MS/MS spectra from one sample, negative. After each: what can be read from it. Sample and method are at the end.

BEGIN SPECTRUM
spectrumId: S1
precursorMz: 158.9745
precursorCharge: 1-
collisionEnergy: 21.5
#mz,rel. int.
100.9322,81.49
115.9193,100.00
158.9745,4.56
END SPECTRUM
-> Reads as inorganic or metal-containing ion. Estimated probability 0.80. It comes off at 135 s.

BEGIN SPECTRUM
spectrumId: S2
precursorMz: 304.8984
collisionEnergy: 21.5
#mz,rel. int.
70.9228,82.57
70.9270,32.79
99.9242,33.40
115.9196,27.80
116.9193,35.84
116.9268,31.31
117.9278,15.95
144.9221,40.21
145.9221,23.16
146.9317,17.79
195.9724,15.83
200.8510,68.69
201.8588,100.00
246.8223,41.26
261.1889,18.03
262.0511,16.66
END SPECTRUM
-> Reads as inorganic or metal-containing ion. Estimated probability 0.80. The spectrum may be mixed. It comes off at 136 s.

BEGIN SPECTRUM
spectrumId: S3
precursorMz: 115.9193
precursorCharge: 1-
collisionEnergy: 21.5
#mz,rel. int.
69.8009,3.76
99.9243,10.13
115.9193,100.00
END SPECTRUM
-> Reads as inorganic or metal-containing ion. A better scan would help confirm this. Estimated probability 0.78. It comes off at 133 s.

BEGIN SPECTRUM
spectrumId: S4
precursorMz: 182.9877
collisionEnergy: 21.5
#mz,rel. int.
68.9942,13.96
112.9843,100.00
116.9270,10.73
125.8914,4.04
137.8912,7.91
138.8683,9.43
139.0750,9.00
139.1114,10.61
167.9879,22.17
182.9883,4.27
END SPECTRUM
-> Reads as inorganic or metal-containing ion. Estimated probability 0.80. It comes off at 134 s.

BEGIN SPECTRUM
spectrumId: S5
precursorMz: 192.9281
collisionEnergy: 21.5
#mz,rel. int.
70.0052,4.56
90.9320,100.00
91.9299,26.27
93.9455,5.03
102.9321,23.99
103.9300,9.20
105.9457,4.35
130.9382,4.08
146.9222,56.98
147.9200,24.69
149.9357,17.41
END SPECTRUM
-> Reads as inorganic or metal-containing ion. Estimated probability 0.80. It comes off at 130 s.

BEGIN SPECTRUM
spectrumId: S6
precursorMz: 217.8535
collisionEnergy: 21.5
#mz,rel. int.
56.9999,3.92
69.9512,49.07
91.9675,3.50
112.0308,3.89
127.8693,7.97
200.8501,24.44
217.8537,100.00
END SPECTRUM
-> Reads as inorganic or metal-containing ion. Estimated probability 0.65. It comes off at 136 s.

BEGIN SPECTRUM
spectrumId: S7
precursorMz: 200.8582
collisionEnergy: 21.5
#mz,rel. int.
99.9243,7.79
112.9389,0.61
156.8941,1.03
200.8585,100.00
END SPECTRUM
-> Reads as inorganic or metal-containing ion. A better scan would help confirm this. Estimated probability 0.78. It comes off at 132 s.

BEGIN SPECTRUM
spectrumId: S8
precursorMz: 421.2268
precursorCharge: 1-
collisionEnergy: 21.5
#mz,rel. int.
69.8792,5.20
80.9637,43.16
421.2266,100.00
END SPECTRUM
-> [M-H]- of C20H38O7S; best candidate, uncertain: Docusate, CCCCC(CC)COC(=O)CC(C(=O)OCC(CC)CCCC)S(=O)(=O)O. It comes off at 129 s.

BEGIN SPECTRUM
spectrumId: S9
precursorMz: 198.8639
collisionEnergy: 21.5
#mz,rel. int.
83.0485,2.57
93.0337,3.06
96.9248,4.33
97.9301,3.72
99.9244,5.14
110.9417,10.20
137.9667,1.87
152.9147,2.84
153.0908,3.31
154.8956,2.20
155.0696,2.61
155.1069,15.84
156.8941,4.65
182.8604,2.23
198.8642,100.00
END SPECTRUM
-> Reads as inorganic or metal-containing ion. Estimated probability 0.80. The spectrum may be mixed. It comes off at 128 s.

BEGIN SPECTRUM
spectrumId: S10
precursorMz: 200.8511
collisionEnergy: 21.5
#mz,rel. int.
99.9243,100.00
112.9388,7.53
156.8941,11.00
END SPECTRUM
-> Reads as inorganic or metal-containing ion. A better scan would help confirm this. Estimated probability 0.78. The spectrum may be mixed. It comes off at 132 s.

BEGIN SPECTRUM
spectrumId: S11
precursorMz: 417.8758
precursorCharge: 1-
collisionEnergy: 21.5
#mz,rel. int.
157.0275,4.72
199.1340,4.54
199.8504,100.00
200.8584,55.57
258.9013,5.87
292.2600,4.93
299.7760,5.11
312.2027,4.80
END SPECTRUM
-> Reads as inorganic or metal-containing ion. Estimated probability 0.80. It comes off at 131 s.

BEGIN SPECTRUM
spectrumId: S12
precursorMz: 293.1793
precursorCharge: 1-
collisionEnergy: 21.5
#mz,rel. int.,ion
96.9593,0.87,HO4S- (loss of C14H28)
221.1545,1.01,C14H21O2- (loss of H8O2S)
236.1052,1.47,
293.1794,100.00,C14H29O4S- (precursor)
END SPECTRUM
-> [M-H]- of C14H30O4S; probably Myristyl sulfate, CCCCCCCCCCCCCCOS(=O)(=O)O or a near isomer. Class: Organic sulfuric acids and derivatives. Estimated probability 0.79. It comes off at 133 s.
Ranked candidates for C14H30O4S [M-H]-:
Myristyl sulfate, CCCCCCCCCCCCCCOS(=O)(=O)O, p=0.79
none of these, p=0.21

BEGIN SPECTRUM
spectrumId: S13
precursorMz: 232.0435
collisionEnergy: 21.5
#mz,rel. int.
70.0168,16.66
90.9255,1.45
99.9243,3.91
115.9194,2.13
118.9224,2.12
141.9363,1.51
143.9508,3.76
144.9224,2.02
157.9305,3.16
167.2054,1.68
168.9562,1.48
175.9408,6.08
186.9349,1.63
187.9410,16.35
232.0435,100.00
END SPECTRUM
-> Reads as inorganic or metal-containing ion. Estimated probability 0.80. It comes off at 131 s.

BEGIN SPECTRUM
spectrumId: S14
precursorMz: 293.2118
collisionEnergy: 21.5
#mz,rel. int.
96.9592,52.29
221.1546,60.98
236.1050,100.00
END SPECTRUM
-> The ion is C18H29O3-. A better scan would help confirm this. The spectrum may be mixed. It comes off at 132 s.

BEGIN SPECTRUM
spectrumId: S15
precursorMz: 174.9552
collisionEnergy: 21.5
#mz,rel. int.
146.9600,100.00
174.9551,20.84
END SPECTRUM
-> Reads as inorganic or metal-containing ion. Estimated probability 0.80. It comes off at 130 s.

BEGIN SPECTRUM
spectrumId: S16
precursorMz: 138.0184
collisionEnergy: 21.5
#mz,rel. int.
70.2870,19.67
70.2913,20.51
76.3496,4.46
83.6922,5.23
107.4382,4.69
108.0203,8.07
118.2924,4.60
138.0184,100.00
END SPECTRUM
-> Reads as inorganic or metal-containing ion. A better scan would help confirm this. Estimated probability 0.78. It comes off at 131 s.

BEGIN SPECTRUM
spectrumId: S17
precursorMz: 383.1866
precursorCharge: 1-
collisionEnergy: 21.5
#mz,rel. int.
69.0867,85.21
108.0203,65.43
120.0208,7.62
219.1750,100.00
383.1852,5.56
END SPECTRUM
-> Ion formula probably C23H27O5-. A better scan would help confirm this. It comes off at 133 s.

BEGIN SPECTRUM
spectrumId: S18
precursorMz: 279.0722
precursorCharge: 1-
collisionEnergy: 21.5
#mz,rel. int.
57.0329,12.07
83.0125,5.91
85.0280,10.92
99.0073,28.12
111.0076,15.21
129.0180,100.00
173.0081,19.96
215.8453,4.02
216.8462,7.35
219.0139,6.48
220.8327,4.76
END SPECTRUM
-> The ion is C10H15O9-. It comes off at 129 s.

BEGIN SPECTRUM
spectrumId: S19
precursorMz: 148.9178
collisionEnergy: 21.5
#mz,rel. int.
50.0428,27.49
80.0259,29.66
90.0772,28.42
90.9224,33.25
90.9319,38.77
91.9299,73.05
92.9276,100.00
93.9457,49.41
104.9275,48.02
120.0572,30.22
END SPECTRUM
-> Reads as inorganic or metal-containing ion. Estimated probability 0.80. It comes off at 133 s.

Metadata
Species: Solanum lycopersicum
Instrument: Thermo Q Exactive Plus Orbitrap
Strain: Moneymaker
Method: C30 reversed phase, negative mode
Material: roots
Extract: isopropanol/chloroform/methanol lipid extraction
Treatment: hypoxia (48 h waterlogging)
Data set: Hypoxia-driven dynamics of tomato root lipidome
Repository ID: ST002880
